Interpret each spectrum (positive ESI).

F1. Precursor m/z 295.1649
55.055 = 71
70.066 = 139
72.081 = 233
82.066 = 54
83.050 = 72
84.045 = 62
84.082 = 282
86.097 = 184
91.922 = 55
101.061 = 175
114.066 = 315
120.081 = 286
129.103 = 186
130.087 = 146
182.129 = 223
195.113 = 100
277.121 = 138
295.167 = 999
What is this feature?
Ion formula C15H23N2O4+; adduct and structure open. A better scan would help confirm this. (p = 0.97). tR 0.6 min.
Assigned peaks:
m/z 55.055 C4H7+
m/z 70.066 C4H8N+
m/z 72.081 C4H10N+
m/z 82.066 C5H8N+
m/z 83.050 C5H7O+
m/z 84.045 C4H6NO+
m/z 84.082 C5H10N+
m/z 86.097 C5H12N+
m/z 101.061 C5H9O2+
m/z 120.081 C8H10N+
m/z 129.103 C6H13N2O+
m/z 130.087 C6H12NO2+
m/z 195.113 C10H15N2O2+
m/z 295.167 C15H23N2O4+ precursor

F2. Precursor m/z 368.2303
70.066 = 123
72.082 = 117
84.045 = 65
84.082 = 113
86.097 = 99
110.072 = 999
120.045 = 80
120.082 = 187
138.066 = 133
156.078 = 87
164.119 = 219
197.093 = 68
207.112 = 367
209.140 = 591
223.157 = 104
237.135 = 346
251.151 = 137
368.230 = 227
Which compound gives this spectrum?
Likely formula C17H29N5O4 ([M+H]+, ion C17H30N5O4+). (p = 0.97). tR 0.6 min.
Candidates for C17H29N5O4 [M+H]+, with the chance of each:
0.17 CCC(C)C(NC(=O)C(NC(=O)C(N)Cc1cnc[nH]1)C(C)C)C(=O)O
0.06 CC(C)CC(NC(=O)C(NC(=O)C(N)Cc1cnc[nH]1)C(C)C)C(=O)O
0.77 not listed
Assigned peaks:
m/z 70.066 C4H8N+
m/z 72.082 C4H10N+
m/z 84.045 C4H6NO+
m/z 84.082 C5H10N+
m/z 86.097 C5H12N+
m/z 110.072 C5H8N3+
m/z 120.045 C7H6NO+
m/z 120.082 C8H10N+
m/z 138.066 C6H8N3O+
m/z 156.078 C6H10N3O2+
m/z 164.119 C9H14N3+
m/z 197.093 C9H13N2O3+
m/z 207.112 C11H15N2O2+
m/z 209.140 C10H17N4O+
m/z 223.157 C11H19N4O+
m/z 237.135 C11H17N4O2+
m/z 251.151 C12H19N4O2+
m/z 368.230 C17H30N5O4+ precursor

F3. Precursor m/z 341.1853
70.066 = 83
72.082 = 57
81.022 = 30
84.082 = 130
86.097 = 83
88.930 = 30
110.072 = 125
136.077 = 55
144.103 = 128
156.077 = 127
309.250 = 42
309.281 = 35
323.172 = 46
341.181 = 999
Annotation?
By mass alone: 144.103 C7H14NO2+, 136.077 C8H10NO+, 86.097 C5H12N+, 84.082 C5H10N+, 70.066 C4H8N+. Often a marker: 136.077 (tyrosine immonium), 86.097 (leucine or isoleucine immonium), 84.082 (lysine or pipecolate immonium); isomers are possible. tR 0.6 min.

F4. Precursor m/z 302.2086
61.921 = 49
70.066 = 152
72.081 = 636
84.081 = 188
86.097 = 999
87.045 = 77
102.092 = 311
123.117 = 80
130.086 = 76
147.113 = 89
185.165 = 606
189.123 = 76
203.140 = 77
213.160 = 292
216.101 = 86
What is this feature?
[M+H]+ of C14H27N3O4; a weak lead is Ile-Val-Ala, CCC(C)C(N)C(=O)NC(C(=O)NC(C)C(=O)O)C(C)C or something close to it. (p = 0.51). tR 0.7 min.
Candidates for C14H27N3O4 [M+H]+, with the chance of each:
0.24 Ile-Val-Ala, CCC(C)C(N)C(=O)NC(C(=O)NC(C)C(=O)O)C(C)C
0.04 Val-Ile-Ala, CCC(C)C(NC(=O)C(N)C(C)C)C(=O)NC(C)C(=O)O
0.03 Leu-Val-Ala, CC(C)CC(N)C(=O)NC(C(=O)NC(C)C(=O)O)C(C)C
0.69 not listed
Assigned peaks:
m/z 70.066 C4H8N+
m/z 72.081 C4H10N+
m/z 84.081 C5H10N+
m/z 86.097 C5H12N+
m/z 87.045 C4H7O2+
m/z 102.092 C5H12NO+
m/z 123.117 C9H15+
m/z 130.086 C6H12NO2+
m/z 147.113 C6H15N2O2+
m/z 185.165 C10H21N2O+
m/z 189.123 C8H17N2O3+
m/z 203.140 C9H19N2O3+ (C5H9NO lost)
m/z 213.160 C11H21N2O2+ (C3H7NO2 lost)

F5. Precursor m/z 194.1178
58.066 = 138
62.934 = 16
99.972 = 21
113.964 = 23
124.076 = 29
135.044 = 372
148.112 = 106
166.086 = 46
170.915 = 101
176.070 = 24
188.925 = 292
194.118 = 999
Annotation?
[M]+ of C11H16NO2; best candidate, uncertain: (4-carboxyphenyl)methyl-trimethylazanium, C[N+](C)(C)Cc1ccc(C(=O)O)cc1. (p = 0.66). tR 0.7 min.
Candidates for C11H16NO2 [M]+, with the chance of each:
0.66 (4-carboxyphenyl)methyl-trimethylazanium, C[N+](C)(C)Cc1ccc(C(=O)O)cc1
0.03 (3-carboxyphenyl)methyl-trimethylazanium, C[N+](C)(C)Cc1cccc(C(=O)O)c1
0.31 not listed
Assigned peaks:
m/z 58.066 C3H8N+
m/z 124.076 C7H10NO+ (C4H6O lost)
m/z 135.044 C8H7O2+ (C3H9N lost)
m/z 148.112 C10H14N+ (CH2O2 lost)
m/z 166.086 C9H12NO2+ (C2H4 lost)
m/z 194.118 C11H16NO2+ precursor

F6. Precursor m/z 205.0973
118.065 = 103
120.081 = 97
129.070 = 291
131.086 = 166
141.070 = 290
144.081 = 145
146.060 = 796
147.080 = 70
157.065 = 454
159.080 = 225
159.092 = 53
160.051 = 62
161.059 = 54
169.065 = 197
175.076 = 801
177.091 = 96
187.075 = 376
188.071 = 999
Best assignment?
[M+H]+ of C11H12N2O2, probably Tryptophan, NC(Cc1c[nH]c2ccccc12)C(=O)O. (p = 0.80). tR 0.8 min.
Candidates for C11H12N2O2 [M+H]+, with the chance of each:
0.80 Tryptophan, NC(Cc1c[nH]c2ccccc12)C(=O)O
0.08 2-(1H-indol-3-ylmethylamino)acetic acid, O=C(O)CNCc1c[nH]c2ccccc12
0.12 not listed
Assigned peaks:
m/z 118.065 C8H8N+ (C3H5NO2 lost)
m/z 120.081 C8H10N+ (C3H3NO2 lost)
m/z 129.070 C10H9+ (CH4N2O2 lost)
m/z 131.086 C10H11+ (CH2N2O2 lost)
m/z 144.081 C10H10N+ (CH3NO2 lost)
m/z 146.060 C9H8NO+ (C2H5NO lost)
m/z 147.080 C10H11O+ (CH2N2O lost)
m/z 159.092 C10H11N2+ tryptophan immonium
m/z 188.071 C11H10NO2+ (NH3 lost)

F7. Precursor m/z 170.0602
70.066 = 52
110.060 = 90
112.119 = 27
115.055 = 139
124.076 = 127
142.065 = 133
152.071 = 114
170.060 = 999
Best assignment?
Ion formula C11H8NO+; adduct and structure open. tR 0.8 min.

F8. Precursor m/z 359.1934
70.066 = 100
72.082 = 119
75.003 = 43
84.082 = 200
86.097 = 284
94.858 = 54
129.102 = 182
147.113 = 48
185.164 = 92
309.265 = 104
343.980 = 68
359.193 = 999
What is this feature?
Ion formula probably C15H27N4O6+. (p = 0.71). tR 0.8 min.
Assigned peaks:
m/z 70.066 C4H8N+
m/z 72.082 C4H10N+
m/z 84.082 C5H10N+
m/z 86.097 C5H12N+
m/z 129.102 C6H13N2O+
m/z 147.113 C6H15N2O2+
m/z 359.193 C15H27N4O6+ precursor

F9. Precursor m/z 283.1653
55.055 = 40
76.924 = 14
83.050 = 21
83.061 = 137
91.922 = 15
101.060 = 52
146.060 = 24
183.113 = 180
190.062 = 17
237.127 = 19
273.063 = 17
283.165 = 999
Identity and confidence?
Ion formula probably C14H23N2O4+. (p = 0.62). tR 0.8 min.
Candidates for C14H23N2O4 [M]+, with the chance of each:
0.16 Cc1n(CCCCC(=O)O)cc[n+]1CCCCC(=O)O (in silico)
0.84 not listed
Assigned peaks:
m/z 55.055 C4H7+
m/z 83.050 C5H7O+
m/z 83.061 C4H7N2+
m/z 101.060 C5H9O2+
m/z 146.060 C9H8NO+
m/z 183.113 C9H15N2O2+
m/z 283.165 C14H23N2O4+ precursor

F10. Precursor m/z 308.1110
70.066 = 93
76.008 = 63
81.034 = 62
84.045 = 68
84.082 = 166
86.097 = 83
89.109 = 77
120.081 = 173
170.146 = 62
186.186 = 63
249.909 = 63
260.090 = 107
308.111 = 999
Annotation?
Ion formula probably C13H19NNaO6+. Another ion of the same compound would help confirm this. (p = 0.56). tR 0.9 min.
Assigned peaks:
m/z 70.066 C4H8N+
m/z 81.034 C5H5O+
m/z 84.045 C4H6NO+
m/z 84.082 C5H10N+
m/z 86.097 C5H12N+
m/z 120.081 C8H10N+
m/z 260.090 C12H15NNaO4+ (CH4O2 lost)
m/z 308.111 C13H19NNaO6+ precursor

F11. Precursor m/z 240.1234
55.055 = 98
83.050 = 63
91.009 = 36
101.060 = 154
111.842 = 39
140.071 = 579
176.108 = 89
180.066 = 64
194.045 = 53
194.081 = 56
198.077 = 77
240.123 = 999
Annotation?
Ion formula probably C12H18NO4+. A better scan would help confirm this. (p = 0.79). tR 1.0 min.
Assigned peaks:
m/z 55.055 C4H7+
m/z 83.050 C5H7O+
m/z 101.060 C5H9O2+
m/z 140.071 C7H10NO2+
m/z 176.108 C11H14NO+ (CH2O2 + H2O lost)
m/z 180.066 C9H10NO3+ (C3H8O lost)
m/z 194.081 C10H12NO3+ (C2H6O lost)
m/z 198.077 C9H12NO4+ (C3H6 lost)
m/z 240.123 C12H18NO4+ precursor

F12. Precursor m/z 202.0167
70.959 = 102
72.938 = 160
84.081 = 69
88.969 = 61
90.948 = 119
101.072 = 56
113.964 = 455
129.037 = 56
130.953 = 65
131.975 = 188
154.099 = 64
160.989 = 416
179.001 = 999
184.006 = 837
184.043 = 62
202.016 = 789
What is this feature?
Likely iron adduct ion: FeC6H12NO3+. (p = 0.88). tR 1.0 min.

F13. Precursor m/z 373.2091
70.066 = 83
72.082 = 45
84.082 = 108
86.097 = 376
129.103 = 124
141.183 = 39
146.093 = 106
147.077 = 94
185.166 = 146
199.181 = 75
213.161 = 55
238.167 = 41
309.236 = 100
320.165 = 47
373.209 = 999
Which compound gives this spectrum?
By mass alone: 147.077 C5H11N2O3+, 146.093 C5H12N3O2+, 129.103 C6H13N2O+, 86.097 C5H12N+, 84.082 C5H10N+, 70.066 C4H8N+. Often a marker: 86.097 (leucine or isoleucine immonium), 84.082 (lysine or pipecolate immonium), 70.066 (proline immonium); isomers are possible. tR 1.1 min.

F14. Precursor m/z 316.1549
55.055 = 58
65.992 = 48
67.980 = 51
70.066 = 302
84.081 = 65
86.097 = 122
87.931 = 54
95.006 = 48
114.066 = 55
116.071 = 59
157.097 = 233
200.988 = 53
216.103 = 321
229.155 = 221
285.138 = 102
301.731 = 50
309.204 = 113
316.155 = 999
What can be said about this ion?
By mass alone: 116.071 C5H10NO2+, 114.066 C4H8N3O+, 86.097 C5H12N+, 84.081 C5H10N+, 70.066 C4H8N+, 55.055 C4H7+. Often a marker: 86.097 (leucine or isoleucine immonium), 84.081 (lysine or pipecolate immonium), 70.066 (proline immonium); isomers are possible. tR 1.1 min.

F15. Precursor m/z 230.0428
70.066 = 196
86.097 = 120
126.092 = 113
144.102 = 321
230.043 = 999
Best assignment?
Ion formula C10H9NNaO4+; adduct and structure open. Another ion of the same compound would help confirm this. tR 1.4 min.

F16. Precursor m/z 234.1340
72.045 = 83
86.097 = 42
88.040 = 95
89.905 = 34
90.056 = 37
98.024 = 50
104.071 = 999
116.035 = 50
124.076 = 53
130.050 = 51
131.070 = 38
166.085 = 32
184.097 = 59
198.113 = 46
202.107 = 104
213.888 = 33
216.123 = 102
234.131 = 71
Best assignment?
[M+H]+ of C10H19NO5; best candidate, uncertain: Methyl pantothenate, COC(=O)CCNC(=O)C(O)C(C)(C)CO. Likely class: Carboxylic acids and derivatives. (p = 0.64). tR 1.5 min.
Candidates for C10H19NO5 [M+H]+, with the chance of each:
0.64 Methyl pantothenate, COC(=O)CCNC(=O)C(O)C(C)(C)CO
0.36 not listed
Assigned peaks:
m/z 72.045 C3H6NO+
m/z 86.097 C5H12N+
m/z 88.040 C3H6NO2+
m/z 98.024 C4H4NO2+
m/z 104.071 C4H10NO2+
m/z 116.035 C4H6NO3+
m/z 124.076 C7H10NO+
m/z 130.050 C5H8NO3+
m/z 184.097 C9H14NO3+ (CH6O2 lost)
m/z 198.113 C10H16NO3+ (2 H2O lost)
m/z 202.107 C9H16NO4+ (CH4O lost)
m/z 216.123 C10H18NO4+ (H2O lost)

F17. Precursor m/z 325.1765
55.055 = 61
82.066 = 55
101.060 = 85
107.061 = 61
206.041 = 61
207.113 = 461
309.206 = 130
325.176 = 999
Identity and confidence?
Ion formula probably C16H25N2O5+. A better scan would help confirm this. (p = 0.76). tR 1.6 min.
Assigned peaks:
m/z 55.055 C4H7+
m/z 82.066 C5H8N+
m/z 101.060 C5H9O2+
m/z 107.061 C6H7N2+
m/z 207.113 C11H15N2O2+
m/z 325.176 C16H25N2O5+ precursor

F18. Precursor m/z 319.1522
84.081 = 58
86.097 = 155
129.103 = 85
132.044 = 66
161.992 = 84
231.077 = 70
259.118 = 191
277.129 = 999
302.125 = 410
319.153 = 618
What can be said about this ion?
Ion formula probably C14H19N6O3+. (p = 0.77). tR 1.7 min.
Assigned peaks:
m/z 84.081 C5H10N+
m/z 86.097 C5H12N+
m/z 129.103 C6H13N2O+
m/z 132.044 C8H6NO+
m/z 231.077 C12H11N2O3+ (C2H8N4 lost)
m/z 277.129 C13H17N4O3+ (CH2N2 lost)
m/z 302.125 C14H16N5O3+ (NH3 lost)
m/z 319.153 C14H19N6O3+ precursor

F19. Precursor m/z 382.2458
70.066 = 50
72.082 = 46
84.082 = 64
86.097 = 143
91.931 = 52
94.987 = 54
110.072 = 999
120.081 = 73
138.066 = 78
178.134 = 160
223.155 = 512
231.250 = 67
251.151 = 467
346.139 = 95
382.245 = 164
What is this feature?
[M+H]+ of C18H31N5O4; a weak lead is CCC(C)C(NC(=O)C(NC(=O)C(N)Cc1cnc[nH]1)C(C)CC)C(=O)O or something close to it. Likely class: Polypeptides. (p = 0.52). tR 1.8 min.
Candidates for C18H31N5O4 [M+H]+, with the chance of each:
0.16 CC(C)CC(NC(=O)C(CC(C)C)NC(=O)C(N)Cc1cnc[nH]1)C(=O)O
0.08 CCC(C)C(NC(=O)C(CC(C)C)NC(=O)C(N)Cc1cnc[nH]1)C(=O)O
0.08 CCC(C)C(NC(=O)C(NC(=O)C(N)Cc1cnc[nH]1)C(C)CC)C(=O)O
0.06 CCC(C)C(NC(=O)C(N)Cc1cnc[nH]1)C(=O)NC(CC(C)C)C(=O)O
0.62 not listed
Assigned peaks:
m/z 70.066 C4H8N+
m/z 72.082 C4H10N+
m/z 84.082 C5H10N+
m/z 86.097 C5H12N+
m/z 110.072 C5H8N3+
m/z 120.081 C8H10N+
m/z 138.066 C6H8N3O+
m/z 178.134 C10H16N3+
m/z 223.155 C11H19N4O+
m/z 251.151 C12H19N4O2+
m/z 382.245 C18H32N5O4+ precursor

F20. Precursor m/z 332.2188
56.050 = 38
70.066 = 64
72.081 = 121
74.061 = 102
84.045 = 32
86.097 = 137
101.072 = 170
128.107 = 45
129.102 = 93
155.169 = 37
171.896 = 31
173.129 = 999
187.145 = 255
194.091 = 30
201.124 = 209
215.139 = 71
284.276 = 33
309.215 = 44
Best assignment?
Likely formula C15H29N3O5 ([M+H]+, ion C15H30N3O5+). (p = 0.97). tR 1.9 min.
Candidates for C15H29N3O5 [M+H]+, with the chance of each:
0.20 Thr-Val-Leu, CC(C)CC(NC(=O)C(NC(=O)C(N)C(C)O)C(C)C)C(=O)O
0.14 Thr-Val-Ile, CCC(C)C(NC(=O)C(NC(=O)C(N)C(C)O)C(C)C)C(=O)O
0.66 not listed
Assigned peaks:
m/z 70.066 C4H8N+
m/z 72.081 C4H10N+
m/z 74.061 C3H8NO+
m/z 86.097 C5H12N+
m/z 101.072 C4H9N2O+
m/z 128.107 C7H14NO+
m/z 129.102 C6H13N2O+
m/z 173.129 C8H17N2O2+
m/z 187.145 C9H19N2O2+
m/z 201.124 C9H17N2O3+
m/z 215.139 C10H19N2O3+

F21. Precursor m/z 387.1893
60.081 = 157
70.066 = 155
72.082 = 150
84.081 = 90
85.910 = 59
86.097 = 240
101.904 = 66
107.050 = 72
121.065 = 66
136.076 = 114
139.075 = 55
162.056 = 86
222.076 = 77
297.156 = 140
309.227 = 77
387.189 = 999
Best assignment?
By mass alone: 136.076 C8H10NO+, 121.065 C8H9O+, 107.050 C7H7O+, 86.097 C5H12N+, 84.081 C5H10N+, 72.082 C4H10N+, 70.066 C4H8N+, 60.081 C3H10N+. Often a marker: 136.076 (tyrosine immonium), 86.097 (leucine or isoleucine immonium), 84.081 (lysine or pipecolate immonium); isomers are possible. tR 1.9 min.

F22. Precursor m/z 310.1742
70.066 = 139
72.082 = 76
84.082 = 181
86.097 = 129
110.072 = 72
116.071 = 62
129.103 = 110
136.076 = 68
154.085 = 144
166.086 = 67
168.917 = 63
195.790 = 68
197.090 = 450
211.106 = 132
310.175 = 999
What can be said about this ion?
Likely formula C13H25N3O4 ([M+Na]+, ion C13H25N3NaO4+). (p = 0.90). tR 2.0 min.
Assigned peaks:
m/z 70.066 C4H8N+
m/z 72.082 C4H10N+
m/z 84.082 C5H10N+
m/z 86.097 C5H12N+
m/z 110.072 C5H8N3+
m/z 116.071 C5H10NO2+
m/z 129.103 C6H13N2O+
m/z 136.076 C8H10NO+
m/z 154.085 C6H13NNaO2+
m/z 197.090 C7H14N2NaO3+
m/z 211.106 C8H16N2NaO3+ (C5H9NO lost)
m/z 310.175 C13H25N3NaO4+ precursor

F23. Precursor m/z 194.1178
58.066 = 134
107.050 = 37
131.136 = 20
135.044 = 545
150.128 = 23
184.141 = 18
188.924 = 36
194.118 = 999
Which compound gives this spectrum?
[M]+ of C11H16NO2; best candidate, uncertain: (4-carboxyphenyl)methyl-trimethylazanium, C[N+](C)(C)Cc1ccc(C(=O)O)cc1. (p = 0.57). tR 2.0 min.
Candidates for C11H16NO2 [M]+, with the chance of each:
0.57 (4-carboxyphenyl)methyl-trimethylazanium, C[N+](C)(C)Cc1ccc(C(=O)O)cc1
0.06 (3-carboxyphenyl)methyl-trimethylazanium, C[N+](C)(C)Cc1cccc(C(=O)O)c1
0.37 not listed
Assigned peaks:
m/z 58.066 C3H8N+
m/z 107.050 C7H7O+ (C4H9NO lost)
m/z 135.044 C8H7O2+ (C3H9N lost)
m/z 150.128 C10H16N+ (CO2 lost)
m/z 194.118 C11H16NO2+ precursor

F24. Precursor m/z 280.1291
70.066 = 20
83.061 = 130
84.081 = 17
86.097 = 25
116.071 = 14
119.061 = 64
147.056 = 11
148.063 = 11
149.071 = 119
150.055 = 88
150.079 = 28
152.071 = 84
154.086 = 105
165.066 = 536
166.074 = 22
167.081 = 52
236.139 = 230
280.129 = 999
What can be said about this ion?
Ion formula probably C13H18N3O4+. The call may need more than this one scan. (p = 0.58). tR 2.0 min.
Candidates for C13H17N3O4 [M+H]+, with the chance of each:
0.30 asparaginyl-phenylalanine, NC(=O)CC(N)C(=O)NC(Cc1ccccc1)C(=O)O
0.05 NC(=O)C(Cc1ccccc1)NC(=O)C(N)CC(=O)O
0.65 not listed
Assigned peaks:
m/z 83.061 C4H7N2+
m/z 86.097 C5H12N+
m/z 119.061 C7H7N2+
m/z 149.071 C8H9N2O+
m/z 150.055 C8H8NO2+
m/z 152.071 C8H10NO2+
m/z 154.086 C8H12NO2+
m/z 165.066 C8H9N2O2+
m/z 167.081 C8H11N2O2+
m/z 236.139 C12H18N3O2+ (CO2 lost)
m/z 280.129 C13H18N3O4+ precursor

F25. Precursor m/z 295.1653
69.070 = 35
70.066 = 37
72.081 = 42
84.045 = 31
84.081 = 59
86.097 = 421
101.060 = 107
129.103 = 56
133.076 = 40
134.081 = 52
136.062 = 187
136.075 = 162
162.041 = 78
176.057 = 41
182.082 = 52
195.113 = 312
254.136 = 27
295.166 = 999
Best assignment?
Likely formula C15H22N2O4 ([M+H]+, ion C15H23N2O4+). (p = 0.77). tR 2.0 min.
Assigned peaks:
m/z 69.070 C5H9+
m/z 70.066 C4H8N+
m/z 72.081 C4H10N+
m/z 84.045 C4H6NO+
m/z 84.081 C5H10N+
m/z 86.097 C5H12N+
m/z 101.060 C5H9O2+
m/z 129.103 C6H13N2O+
m/z 133.076 C8H9N2+
m/z 134.081 C5H12NO3+
m/z 136.075 C8H10NO+
m/z 182.082 C9H12NO3+
m/z 195.113 C10H15N2O2+
m/z 295.166 C15H23N2O4+ precursor

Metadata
Organism or sample type: Homo sapiens
Acquired on: Q Exactive
Treatment: anti-inflammatory diet
Material: feces
Clinical group: rheumatoid arthritis
Time: visit T3
Method: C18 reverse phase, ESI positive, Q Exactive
Extract: methanol-water (1:1)
Title: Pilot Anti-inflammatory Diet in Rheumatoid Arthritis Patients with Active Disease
